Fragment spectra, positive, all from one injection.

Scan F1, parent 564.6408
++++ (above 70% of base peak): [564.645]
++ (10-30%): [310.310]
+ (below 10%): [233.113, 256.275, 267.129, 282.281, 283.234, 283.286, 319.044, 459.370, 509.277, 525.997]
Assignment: Tentative composition C39H82N+. A better scan would help confirm this. It comes off at 7.2 min.

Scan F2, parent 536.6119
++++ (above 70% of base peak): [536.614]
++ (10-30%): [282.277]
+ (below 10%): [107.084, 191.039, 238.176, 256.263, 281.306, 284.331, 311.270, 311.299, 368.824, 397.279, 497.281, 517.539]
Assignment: Tentative composition C37H78N+. A better scan would help confirm this. It comes off at 7.2 min.

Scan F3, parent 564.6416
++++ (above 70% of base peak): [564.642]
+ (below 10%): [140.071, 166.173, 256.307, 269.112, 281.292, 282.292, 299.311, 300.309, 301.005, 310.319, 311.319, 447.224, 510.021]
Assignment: Tentative composition C39H82N+. A better scan would help confirm this. It comes off at 7.2 min.

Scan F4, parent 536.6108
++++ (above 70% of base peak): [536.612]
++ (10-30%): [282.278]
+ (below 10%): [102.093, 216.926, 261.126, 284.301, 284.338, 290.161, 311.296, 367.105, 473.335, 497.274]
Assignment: Tentative composition C37H78N+. A better scan would help confirm this. It comes off at 7.3 min.

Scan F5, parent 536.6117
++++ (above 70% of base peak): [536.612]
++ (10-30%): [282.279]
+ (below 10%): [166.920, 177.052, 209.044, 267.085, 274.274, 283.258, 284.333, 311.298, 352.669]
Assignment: Ion formula C37H78N+; adduct and structure open. A better scan would help confirm this. It comes off at 7.4 min.

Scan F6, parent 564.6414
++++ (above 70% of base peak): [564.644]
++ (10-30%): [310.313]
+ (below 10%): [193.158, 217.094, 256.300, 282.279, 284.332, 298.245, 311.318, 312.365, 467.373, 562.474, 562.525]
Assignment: Tentative composition C39H82N+. A better scan would help confirm this. It comes off at 7.4 min.

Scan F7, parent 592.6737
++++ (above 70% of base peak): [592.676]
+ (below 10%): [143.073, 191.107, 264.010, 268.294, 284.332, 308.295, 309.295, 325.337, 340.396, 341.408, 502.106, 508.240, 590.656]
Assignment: Ion formula C41H86N+; adduct and structure open. A better scan would help confirm this. It comes off at 7.5 min.

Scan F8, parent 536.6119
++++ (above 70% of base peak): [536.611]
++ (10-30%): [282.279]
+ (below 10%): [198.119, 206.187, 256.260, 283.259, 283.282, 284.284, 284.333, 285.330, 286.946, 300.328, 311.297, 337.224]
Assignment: Tentative composition C37H78N+. A better scan would help confirm this. It comes off at 7.6 min.

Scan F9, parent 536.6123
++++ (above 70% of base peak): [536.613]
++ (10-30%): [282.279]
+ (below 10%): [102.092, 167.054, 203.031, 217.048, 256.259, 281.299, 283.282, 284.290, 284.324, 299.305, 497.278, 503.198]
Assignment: Tentative composition C37H78N+. A better scan would help confirm this. It comes off at 7.7 min.

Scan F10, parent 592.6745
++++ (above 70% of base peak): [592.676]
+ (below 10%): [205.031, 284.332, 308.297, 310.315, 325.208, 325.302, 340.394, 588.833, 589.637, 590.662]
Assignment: Ion formula C41H86N+; adduct and structure open. It comes off at 7.8 min.

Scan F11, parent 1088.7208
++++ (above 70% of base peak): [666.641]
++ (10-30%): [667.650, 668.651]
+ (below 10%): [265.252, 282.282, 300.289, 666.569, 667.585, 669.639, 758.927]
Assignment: Tentative composition C54H107NO18P+. Class: Sphingolipids. (p = 0.73). It comes off at 7.9 min.
Structure candidates for C54H106NO18P [M+H]+, most likely first: MIPC t18:0/24:0, CCCCCCCCCCCCCCCCCCCCCCC(O)C(=O)NC(COP(=O)(O)OC1C(O)C(O)C(O)C(O)C1OC1OC(CO)C(O)C(O)C1O)C(O)C(O)CCCCCCCCCCCCCC: 0.18; something else: 0.82
Peaks: m/z 265.252 C18H33O+; m/z 300.289 C18H38NO2+; m/z 666.569 C40H76NO6+; m/z 666.641 C42H84NO4+; m/z 667.585 C41H79O6+; m/z 669.639 C42H85O5+

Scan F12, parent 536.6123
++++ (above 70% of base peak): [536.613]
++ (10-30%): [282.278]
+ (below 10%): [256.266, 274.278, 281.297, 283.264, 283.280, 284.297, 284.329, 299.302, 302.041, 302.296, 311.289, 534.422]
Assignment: Ion formula C37H78N+; adduct and structure open. A better scan would help confirm this. It comes off at 8.2 min.

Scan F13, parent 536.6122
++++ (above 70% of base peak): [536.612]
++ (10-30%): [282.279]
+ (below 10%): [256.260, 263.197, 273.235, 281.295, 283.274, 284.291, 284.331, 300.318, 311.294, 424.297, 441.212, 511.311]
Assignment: Ion formula C37H78N+; adduct and structure open. A better scan would help confirm this. It comes off at 8.2 min.

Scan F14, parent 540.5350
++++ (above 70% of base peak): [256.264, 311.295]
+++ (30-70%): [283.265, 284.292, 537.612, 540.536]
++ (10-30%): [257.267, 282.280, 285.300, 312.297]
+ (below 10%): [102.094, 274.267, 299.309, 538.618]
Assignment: Tentative composition C34H70NO3+. The call may need more than this one scan. (p = 0.55). It comes off at 8.2 min.
Peaks: m/z 256.264 C16H34NO+; m/z 282.280 C18H36NO+; m/z 283.265 C18H35O2+; m/z 311.295 C20H39O2+; m/z 540.536 C34H70NO3+ (precursor)

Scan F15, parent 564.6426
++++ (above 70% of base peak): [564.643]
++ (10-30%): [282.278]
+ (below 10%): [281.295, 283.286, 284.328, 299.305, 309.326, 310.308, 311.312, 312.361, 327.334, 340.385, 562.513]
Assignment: Tentative composition C39H82N+. A better scan would help confirm this. It comes off at 8.3 min.

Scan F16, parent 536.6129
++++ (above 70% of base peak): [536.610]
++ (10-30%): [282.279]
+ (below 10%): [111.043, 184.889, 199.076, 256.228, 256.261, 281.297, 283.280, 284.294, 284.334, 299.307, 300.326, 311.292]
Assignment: Ion formula C37H78N+; adduct and structure open. A better scan would help confirm this. It comes off at 8.3 min.

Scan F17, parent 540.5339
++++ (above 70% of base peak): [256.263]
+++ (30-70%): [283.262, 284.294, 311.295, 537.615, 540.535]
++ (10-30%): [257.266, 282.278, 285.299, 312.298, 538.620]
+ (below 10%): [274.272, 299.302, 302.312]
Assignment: Tentative composition C34H70NO3+. The call may need more than this one scan. (p = 0.61). It comes off at 8.4 min.
Peaks: m/z 256.263 C16H34NO+; m/z 283.262 C18H35O2+; m/z 284.294 C18H38NO+; m/z 311.295 C20H39O2+; m/z 540.535 C34H70NO3+ (precursor)

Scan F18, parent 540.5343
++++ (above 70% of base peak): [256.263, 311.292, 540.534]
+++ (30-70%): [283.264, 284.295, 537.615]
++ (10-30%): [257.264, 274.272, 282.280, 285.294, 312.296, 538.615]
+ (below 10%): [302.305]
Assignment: Tentative composition C34H70NO3+. The call may need more than this one scan. (p = 0.66). It comes off at 8.5 min.
Peaks: m/z 256.263 C16H34NO+; m/z 282.280 C18H36NO+; m/z 283.264 C18H35O2+; m/z 284.295 C18H38NO+; m/z 302.305 C18H40NO2+; m/z 540.534 C34H70NO3+ (precursor)

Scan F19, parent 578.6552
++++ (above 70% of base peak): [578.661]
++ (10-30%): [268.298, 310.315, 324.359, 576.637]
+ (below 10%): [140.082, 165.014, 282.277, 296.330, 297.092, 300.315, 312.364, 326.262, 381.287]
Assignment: Tentative composition C40H84N+. A better scan would help confirm this. It comes off at 8.6 min.

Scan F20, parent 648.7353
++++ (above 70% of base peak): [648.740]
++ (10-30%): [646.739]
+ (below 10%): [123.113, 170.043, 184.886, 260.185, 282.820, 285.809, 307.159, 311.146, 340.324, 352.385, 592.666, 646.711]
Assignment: Tentative composition C45H94N+. A better scan would help confirm this. It comes off at 8.8 min.

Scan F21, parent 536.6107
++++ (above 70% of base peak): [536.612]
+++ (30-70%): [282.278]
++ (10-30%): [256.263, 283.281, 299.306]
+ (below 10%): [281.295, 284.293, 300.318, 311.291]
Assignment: Tentative composition C37H78N+. Much of the strong signal is not assigned to this ion. It comes off at 8.8 min.

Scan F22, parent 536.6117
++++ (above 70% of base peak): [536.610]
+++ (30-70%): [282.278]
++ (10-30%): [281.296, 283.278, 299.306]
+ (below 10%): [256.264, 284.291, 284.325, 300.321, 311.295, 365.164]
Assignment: Tentative composition C37H78N+. It comes off at 8.8 min.

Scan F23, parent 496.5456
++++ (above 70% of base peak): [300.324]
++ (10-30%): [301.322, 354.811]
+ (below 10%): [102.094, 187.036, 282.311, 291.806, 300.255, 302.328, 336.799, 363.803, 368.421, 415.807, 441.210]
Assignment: Ion formula C33H70NO+; adduct and structure open. A better scan would help confirm this. It comes off at 9.2 min.

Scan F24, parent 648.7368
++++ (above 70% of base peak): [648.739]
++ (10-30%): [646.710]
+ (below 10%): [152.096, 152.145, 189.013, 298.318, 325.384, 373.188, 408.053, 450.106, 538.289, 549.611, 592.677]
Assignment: Tentative composition C45H94N+. A better scan would help confirm this. It comes off at 9.3 min.

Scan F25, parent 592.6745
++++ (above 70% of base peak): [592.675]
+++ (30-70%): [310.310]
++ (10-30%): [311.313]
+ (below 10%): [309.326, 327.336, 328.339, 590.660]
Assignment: Tentative composition C41H86N+. It comes off at 9.3 min.

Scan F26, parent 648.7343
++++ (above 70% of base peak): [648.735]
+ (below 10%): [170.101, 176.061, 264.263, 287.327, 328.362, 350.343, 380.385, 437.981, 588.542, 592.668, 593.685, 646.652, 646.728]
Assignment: Tentative composition C45H94N+. A better scan would help confirm this. It comes off at 9.4 min.

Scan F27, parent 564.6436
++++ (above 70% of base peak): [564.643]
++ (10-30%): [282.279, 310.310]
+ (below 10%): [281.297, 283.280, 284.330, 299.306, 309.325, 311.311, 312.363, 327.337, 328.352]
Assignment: Ion formula C39H82N+; adduct and structure open. A better scan would help confirm this. It comes off at 9.4 min.

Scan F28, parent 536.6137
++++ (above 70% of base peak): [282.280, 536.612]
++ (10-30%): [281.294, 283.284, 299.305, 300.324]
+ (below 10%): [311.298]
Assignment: Tentative composition C37H78N+. Much of the strong signal is not assigned to this ion. It comes off at 9.4 min.

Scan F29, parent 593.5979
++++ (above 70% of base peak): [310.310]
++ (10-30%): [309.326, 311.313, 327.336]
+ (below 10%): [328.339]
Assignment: Likely CCCCCCCCCCCCCCCCCC(=O)NCCNC(=O)CCCCCCCCCCCCCCCCC or a close isomer (C38H76N2O2, [M+H]+). (p = 0.75). It comes off at 9.4 min.
Structure candidates for C38H76N2O2 [M+H]+, most likely first: CCCCCCCCCCCCCCCCCC(=O)NCCNC(=O)CCCCCCCCCCCCCCCCC: 0.75; something else: 0.25
Peaks: m/z 309.326 C20H41N2+; m/z 310.310 C20H40NO+; m/z 327.336 C20H43N2O+

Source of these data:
Mass spectrometer: maXis
Study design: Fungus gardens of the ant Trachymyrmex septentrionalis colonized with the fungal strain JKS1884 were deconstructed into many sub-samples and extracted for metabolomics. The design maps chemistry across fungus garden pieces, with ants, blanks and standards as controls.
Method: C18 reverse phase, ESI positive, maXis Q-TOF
Run type: standard
Project: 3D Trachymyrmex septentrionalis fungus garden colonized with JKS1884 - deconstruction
